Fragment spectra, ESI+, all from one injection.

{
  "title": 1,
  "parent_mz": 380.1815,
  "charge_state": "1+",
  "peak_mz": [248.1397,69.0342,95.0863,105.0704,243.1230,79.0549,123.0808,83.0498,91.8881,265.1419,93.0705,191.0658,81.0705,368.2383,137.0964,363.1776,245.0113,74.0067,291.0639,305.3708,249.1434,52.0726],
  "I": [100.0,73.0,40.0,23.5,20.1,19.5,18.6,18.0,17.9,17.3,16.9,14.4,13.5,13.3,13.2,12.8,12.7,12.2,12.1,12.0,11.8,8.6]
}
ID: Tentative composition C18H26N3O6+. Confidence 0.50. Elutes at 3.0 min.
Possible structures for C18H25N3O6 [M+H]+ (probability): CCCCCC(=O)Cc1cnc2ccn(C3OC(CO)C(O)C3O)c(=O)n12 35%; none of these 65%
Peak formulas, by exact mass: 69.0342 C4H5O+; 79.0549 C6H7+; 81.0705 C6H9+; 83.0498 C5H7O+; 93.0705 C7H9+; 95.0863 C7H11+; 105.0704 C8H9+; 123.0808 C8H11O+; 137.0964 C9H13O+; 243.1230 C12H19O5+; 248.1397 C13H18N3O2+

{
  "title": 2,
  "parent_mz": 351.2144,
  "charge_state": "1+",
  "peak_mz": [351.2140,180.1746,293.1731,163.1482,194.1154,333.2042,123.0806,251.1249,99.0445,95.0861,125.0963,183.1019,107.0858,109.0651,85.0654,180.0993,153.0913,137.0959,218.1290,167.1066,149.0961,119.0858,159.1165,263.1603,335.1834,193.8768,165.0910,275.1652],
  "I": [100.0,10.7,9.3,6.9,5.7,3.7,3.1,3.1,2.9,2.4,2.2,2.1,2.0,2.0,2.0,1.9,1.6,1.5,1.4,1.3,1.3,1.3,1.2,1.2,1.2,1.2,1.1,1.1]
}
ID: Tentative composition C18H32NaO5+. Another ion of the same compound would help confirm this. Confidence 0.56. Elutes at 3.0 min.
Peak formulas, by exact mass: 85.0654 C5H9O+; 95.0861 C7H11+; 99.0445 C5H7O2+; 107.0858 C8H11+; 109.0651 C7H9O+; 119.0858 C9H11+; 123.0806 C8H11O+; 125.0963 C8H13O+; 137.0959 C9H13O+; 149.0961 C10H13O+; 153.0913 C9H13O2+; 159.1165 C12H15+; 163.1482 C12H19+; 165.0910 C10H13O2+; 167.1066 C10H15O2+; 183.1019 C10H15O3+; 293.1731 C15H26NaO4+; 333.2042 C18H30NaO4+; 335.1834 C17H28NaO5+; 351.2140 C18H32NaO5+ precursor

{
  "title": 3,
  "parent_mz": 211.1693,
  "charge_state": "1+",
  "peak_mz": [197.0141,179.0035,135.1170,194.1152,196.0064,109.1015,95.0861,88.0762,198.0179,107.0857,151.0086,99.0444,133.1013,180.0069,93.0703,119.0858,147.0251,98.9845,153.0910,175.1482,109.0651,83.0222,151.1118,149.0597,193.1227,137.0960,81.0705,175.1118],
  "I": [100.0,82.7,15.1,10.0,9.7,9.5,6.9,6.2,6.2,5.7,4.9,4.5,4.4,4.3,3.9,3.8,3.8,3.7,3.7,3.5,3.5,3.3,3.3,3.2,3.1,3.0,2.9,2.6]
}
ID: Ion formula C13H23O2+; adduct and structure open. A better scan would help confirm this. Much of the strong signal is not assigned to this ion. Elutes at 3.0 min.

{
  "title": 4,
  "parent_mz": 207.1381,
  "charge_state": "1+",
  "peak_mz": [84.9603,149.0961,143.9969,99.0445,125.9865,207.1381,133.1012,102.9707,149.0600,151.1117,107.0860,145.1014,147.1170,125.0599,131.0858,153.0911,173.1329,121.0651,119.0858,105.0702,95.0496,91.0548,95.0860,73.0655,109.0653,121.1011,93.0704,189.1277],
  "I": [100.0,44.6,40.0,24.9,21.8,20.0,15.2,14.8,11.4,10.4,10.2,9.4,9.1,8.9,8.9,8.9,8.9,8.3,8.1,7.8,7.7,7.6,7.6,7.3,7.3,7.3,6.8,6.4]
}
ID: Ion formula C13H19O2+; adduct and structure open. Much of the strong signal is not assigned to this ion. Elutes at 3.0 min.

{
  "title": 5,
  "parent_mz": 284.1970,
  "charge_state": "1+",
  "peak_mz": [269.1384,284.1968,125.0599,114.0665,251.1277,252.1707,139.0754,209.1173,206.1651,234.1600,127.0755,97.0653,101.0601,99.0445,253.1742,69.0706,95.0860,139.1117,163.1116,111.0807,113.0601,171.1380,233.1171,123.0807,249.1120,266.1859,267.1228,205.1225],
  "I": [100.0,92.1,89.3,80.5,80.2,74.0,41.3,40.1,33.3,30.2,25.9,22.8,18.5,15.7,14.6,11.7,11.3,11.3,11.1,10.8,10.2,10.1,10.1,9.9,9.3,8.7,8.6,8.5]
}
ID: Tentative composition C14H26N3O3+. Another ion of the same compound would help confirm this. Confidence 0.65. Elutes at 3.0 min.
Peak formulas, by exact mass: 69.0706 C5H9+; 95.0860 C7H11+; 97.0653 C6H9O+; 99.0445 C5H7O2+; 101.0601 C5H9O2+; 111.0807 C7H11O+; 113.0601 C6H9O2+; 114.0665 C4H8N3O+; 123.0807 C8H11O+; 125.0599 C7H9O2+; 127.0755 C7H11O2+; 139.0754 C8H11O2+; 139.1117 C9H15O+; 163.1116 C11H15O+; 171.1380 C10H19O2+; 205.1225 C13H17O2+; 206.1651 C12H20N3+; 209.1173 C12H17O3+; 234.1600 C13H20N3O+; 252.1707 C13H22N3O2+; 284.1968 C14H26N3O3+ precursor

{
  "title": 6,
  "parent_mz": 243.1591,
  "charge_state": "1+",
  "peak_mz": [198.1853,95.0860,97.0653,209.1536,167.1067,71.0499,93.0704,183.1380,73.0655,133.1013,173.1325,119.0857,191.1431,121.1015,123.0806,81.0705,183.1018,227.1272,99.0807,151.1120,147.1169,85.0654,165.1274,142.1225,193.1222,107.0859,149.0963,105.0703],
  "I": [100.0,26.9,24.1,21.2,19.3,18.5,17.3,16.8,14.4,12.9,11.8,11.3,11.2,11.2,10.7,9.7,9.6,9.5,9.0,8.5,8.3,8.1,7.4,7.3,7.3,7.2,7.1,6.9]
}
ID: Likely formula C13H22O4 ([M+H]+, ion C13H23O4+). Confidence 0.81. Elutes at 3.0 min.
Peak formulas, by exact mass: 71.0499 C4H7O+; 73.0655 C4H9O+; 81.0705 C6H9+; 85.0654 C5H9O+; 93.0704 C7H9+; 95.0860 C7H11+; 97.0653 C6H9O+; 99.0807 C6H11O+; 105.0703 C8H9+; 107.0859 C8H11+; 119.0857 C9H11+; 121.1015 C9H13+; 123.0806 C8H11O+; 133.1013 C10H13+; 147.1169 C11H15+; 149.0963 C10H13O+; 151.1120 C10H15O+; 165.1274 C11H17O+; 167.1067 C10H15O2+; 183.1018 C10H15O3+; 183.1380 C11H19O2+; 193.1222 C12H17O2+

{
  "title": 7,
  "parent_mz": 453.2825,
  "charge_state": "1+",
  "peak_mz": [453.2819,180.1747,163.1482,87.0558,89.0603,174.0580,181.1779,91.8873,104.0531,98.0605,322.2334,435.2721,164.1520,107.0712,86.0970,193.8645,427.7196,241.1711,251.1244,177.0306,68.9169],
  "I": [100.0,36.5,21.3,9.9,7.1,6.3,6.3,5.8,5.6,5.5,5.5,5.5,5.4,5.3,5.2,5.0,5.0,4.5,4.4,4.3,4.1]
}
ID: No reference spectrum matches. No formula scored well. Precursor loses H2O to 435.2721. Fragments with one fitting formula: 163.1482 C12H19+, 98.0605 C5H8NO+, 89.0603 C4H9O2+, 87.0558 C3H7N2O+, 86.0970 C5H12N+. Elutes at 3.0 min.

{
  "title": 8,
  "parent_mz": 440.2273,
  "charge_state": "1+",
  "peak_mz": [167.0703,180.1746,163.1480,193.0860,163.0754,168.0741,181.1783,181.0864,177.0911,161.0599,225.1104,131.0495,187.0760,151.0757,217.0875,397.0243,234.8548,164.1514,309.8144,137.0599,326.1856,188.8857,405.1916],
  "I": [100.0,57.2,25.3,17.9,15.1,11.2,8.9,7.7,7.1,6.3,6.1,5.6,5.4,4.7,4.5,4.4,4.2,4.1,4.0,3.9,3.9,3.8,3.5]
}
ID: Ion formula C22H34NO8+; adduct and structure open. A better scan would help confirm this. Confidence 0.90. Elutes at 3.0 min.
Peak formulas, by exact mass: 131.0495 C9H7O+; 151.0757 C9H11O2+; 161.0599 C10H9O2+; 163.0754 C10H11O2+; 163.1480 C12H19+; 167.0703 C9H11O3+; 177.0911 C11H13O2+; 180.1746 C12H22N+; 181.0864 C10H13O3+; 187.0760 C12H11O2+; 193.0860 C11H13O3+; 217.0875 C13H13O3+

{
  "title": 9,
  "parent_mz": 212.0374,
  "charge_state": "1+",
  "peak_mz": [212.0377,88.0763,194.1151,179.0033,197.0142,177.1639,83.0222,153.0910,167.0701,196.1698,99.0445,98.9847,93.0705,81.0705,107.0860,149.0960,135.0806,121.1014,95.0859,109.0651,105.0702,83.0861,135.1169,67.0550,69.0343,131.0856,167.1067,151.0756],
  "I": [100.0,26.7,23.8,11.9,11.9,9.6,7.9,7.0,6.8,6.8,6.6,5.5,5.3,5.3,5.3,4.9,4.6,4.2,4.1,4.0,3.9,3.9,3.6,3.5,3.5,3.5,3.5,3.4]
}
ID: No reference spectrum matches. No formula scored well. Fragments with one fitting formula: 109.0651 C7H9O+, 105.0702 C8H9+, 99.0445 C5H7O2+, 93.0705 C7H9+, 81.0705 C6H9+. Elutes at 3.0 min.

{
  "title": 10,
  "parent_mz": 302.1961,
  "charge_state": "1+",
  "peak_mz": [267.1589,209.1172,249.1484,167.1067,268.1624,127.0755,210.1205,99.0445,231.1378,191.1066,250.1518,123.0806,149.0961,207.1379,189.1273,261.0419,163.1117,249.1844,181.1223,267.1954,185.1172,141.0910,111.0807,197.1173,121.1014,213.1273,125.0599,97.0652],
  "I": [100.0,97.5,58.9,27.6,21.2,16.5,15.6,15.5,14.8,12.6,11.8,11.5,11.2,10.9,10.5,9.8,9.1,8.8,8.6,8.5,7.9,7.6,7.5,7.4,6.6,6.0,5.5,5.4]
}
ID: Likely formula C15H24O5 ([M+NH4]+, ion C15H28NO5+). Confidence 0.98. Elutes at 3.0 min.
Peak formulas, by exact mass: 97.0652 C6H9O+; 99.0445 C5H7O2+; 111.0807 C7H11O+; 121.1014 C9H13+; 123.0806 C8H11O+; 125.0599 C7H9O2+; 127.0755 C7H11O2+; 141.0910 C8H13O2+; 149.0961 C10H13O+; 163.1117 C11H15O+; 167.1067 C10H15O2+; 181.1223 C11H17O2+; 185.1172 C10H17O3+; 189.1273 C13H17O+; 191.1066 C12H15O2+; 197.1173 C11H17O3+; 207.1379 C13H19O2+; 209.1172 C12H17O3+; 213.1273 C15H17O+; 231.1378 C15H19O2+; 249.1484 C15H21O3+

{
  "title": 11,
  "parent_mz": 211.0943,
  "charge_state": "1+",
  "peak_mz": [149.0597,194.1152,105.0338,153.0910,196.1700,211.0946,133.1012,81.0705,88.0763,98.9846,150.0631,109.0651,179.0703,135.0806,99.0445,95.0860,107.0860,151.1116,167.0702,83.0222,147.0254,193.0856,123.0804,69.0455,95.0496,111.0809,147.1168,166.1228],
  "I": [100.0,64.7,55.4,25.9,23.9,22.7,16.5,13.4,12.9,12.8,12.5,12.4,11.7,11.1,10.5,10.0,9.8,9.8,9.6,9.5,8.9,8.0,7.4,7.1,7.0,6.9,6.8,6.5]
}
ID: Tentative composition C9H16NaO4+. A better scan would help confirm this. Elutes at 3.0 min.

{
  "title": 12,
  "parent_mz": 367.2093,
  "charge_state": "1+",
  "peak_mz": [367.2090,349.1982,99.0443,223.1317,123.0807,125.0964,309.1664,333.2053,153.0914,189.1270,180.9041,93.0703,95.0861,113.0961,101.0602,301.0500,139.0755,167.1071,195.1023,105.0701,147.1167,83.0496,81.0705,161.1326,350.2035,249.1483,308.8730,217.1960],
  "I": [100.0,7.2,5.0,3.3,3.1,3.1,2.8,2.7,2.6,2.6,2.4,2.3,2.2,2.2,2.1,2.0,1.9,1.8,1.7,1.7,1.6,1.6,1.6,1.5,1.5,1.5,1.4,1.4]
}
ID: Tentative composition C18H32NaO6+. Confidence 0.59. Elutes at 3.1 min.
Peak formulas, by exact mass: 81.0705 C6H9+; 83.0496 C5H7O+; 93.0703 C7H9+; 95.0861 C7H11+; 99.0443 C5H7O2+; 101.0602 C5H9O2+; 105.0701 C8H9+; 113.0961 C7H13O+; 123.0807 C8H11O+; 125.0964 C8H13O+; 139.0755 C8H11O2+; 147.1167 C11H15+; 153.0914 C9H13O2+; 161.1326 C12H17+; 167.1071 C10H15O2+; 195.1023 C11H15O3+; 217.1960 C16H25+; 223.1317 C11H20NaO3+; 367.2090 C18H32NaO6+ precursor

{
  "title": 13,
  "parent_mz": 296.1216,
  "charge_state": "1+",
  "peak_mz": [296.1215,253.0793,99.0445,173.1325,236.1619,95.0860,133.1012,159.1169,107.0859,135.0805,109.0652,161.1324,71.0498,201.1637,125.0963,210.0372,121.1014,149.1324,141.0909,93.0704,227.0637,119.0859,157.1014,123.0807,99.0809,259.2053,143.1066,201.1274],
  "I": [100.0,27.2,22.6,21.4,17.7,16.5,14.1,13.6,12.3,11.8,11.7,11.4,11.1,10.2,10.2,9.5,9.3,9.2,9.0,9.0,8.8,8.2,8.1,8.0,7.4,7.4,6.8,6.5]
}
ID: [M+H]+ of C17H17N3S, probably c1ccc2c(c1)N=C(N1CCNCC1)c1ccccc1S2. Elutes at 3.1 min.

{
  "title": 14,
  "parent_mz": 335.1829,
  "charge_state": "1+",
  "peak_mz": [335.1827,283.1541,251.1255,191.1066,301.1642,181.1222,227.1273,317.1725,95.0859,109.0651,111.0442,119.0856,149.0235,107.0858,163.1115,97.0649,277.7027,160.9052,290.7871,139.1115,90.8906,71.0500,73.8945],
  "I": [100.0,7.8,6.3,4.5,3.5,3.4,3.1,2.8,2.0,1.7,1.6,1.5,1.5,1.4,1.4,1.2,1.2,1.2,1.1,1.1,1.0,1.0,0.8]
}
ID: Likely formula C17H28O5 ([M+Na]+, ion C17H28NaO5+). Confidence 0.76. Elutes at 3.1 min.
Possible structures for C17H28O5 [M+Na]+ (probability): Arteether, CCOC1OC2OC3(C)CCC4C(C)CCC(C1C)C24OO3 39%; none of these 61%
Peak formulas, by exact mass: 71.0500 C4H7O+; 95.0859 C7H11+; 97.0649 C6H9O+; 107.0858 C8H11+; 109.0651 C7H9O+; 111.0442 C6H7O2+; 119.0856 C9H11+; 139.1115 C9H15O+; 149.0235 C8H5O3+; 163.1115 C11H15O+; 181.1222 C11H17O2+; 191.1066 C12H15O2+; 251.1255 C12H20NaO4+; 283.1541 C15H23O5+; 317.1725 C17H26NaO4+; 335.1827 C17H28NaO5+ precursor

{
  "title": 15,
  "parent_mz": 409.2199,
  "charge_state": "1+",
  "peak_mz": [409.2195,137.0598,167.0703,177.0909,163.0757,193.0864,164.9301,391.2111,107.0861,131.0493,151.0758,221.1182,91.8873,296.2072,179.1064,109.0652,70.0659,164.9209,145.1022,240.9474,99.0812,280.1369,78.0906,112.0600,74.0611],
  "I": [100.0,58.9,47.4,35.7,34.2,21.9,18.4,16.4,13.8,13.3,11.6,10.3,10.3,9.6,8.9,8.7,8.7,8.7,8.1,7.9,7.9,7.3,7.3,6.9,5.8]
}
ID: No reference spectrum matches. No formula scored well. Precursor loses H2O to 391.2111. Fragments with one fitting formula: 151.0758 C9H11O2+, 109.0652 C7H9O+, 107.0861 C8H11+, 99.0812 C6H11O+. Elutes at 3.1 min.

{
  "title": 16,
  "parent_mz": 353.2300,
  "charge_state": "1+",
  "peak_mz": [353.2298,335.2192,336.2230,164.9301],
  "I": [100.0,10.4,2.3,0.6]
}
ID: Tentative composition C18H34NaO5+. Elutes at 3.1 min.

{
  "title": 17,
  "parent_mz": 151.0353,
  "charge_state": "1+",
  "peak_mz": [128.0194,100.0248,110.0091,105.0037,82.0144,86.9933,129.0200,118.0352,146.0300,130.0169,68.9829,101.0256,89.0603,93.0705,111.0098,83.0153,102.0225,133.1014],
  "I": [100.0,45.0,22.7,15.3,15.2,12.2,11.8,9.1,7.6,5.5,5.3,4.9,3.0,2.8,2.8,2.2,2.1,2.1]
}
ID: Reads as magnesium adduct ion (MgC5H7N2O2+). Confidence 0.79. Elutes at 3.1 min.

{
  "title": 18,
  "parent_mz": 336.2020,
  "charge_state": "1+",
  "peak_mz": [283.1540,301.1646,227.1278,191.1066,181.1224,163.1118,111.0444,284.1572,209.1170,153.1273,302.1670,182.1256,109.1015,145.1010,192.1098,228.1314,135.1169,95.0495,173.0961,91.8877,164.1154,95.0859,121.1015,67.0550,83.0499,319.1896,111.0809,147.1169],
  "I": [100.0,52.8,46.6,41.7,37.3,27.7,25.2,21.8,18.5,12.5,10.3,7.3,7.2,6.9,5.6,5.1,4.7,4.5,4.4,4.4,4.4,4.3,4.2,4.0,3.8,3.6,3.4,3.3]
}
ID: Tentatively the lipid MG 12:2;O3 (C15H26O7, [M+NH4]+). Confidence 0.51. Elutes at 3.1 min.
Peak formulas, by exact mass: 67.0550 C5H7+; 95.0495 C6H7O+; 95.0859 C7H11+; 109.1015 C8H13+; 111.0444 C6H7O2+; 121.1015 C9H13+; 135.1169 C10H15+; 145.1010 C11H13+; 153.1273 C10H17O+; 163.1118 C11H15O+; 173.0961 C12H13O+; 181.1224 C11H17O2+; 191.1066 C12H15O2+; 209.1170 C12H17O3+; 227.1278 C12H19O4+; 283.1540 C15H23O5+; 301.1646 C15H25O6+

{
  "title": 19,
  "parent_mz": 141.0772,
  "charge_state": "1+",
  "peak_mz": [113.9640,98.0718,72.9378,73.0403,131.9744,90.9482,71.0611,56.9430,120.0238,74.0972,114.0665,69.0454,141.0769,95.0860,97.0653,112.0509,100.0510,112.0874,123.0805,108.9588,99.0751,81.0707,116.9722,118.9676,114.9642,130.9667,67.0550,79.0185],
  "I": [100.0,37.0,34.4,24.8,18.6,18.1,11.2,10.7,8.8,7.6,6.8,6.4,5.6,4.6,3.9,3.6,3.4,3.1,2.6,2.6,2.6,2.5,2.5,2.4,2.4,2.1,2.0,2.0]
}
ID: Tentative composition C5H9N4O+. Much of the strong signal is not assigned to this ion. Elutes at 3.1 min.

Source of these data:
Organism listed for the study: Homo sapiens
Mass spectrometer: Q Exactive
Study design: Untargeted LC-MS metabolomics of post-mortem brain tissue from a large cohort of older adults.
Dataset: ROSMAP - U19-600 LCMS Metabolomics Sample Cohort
Tags: brain
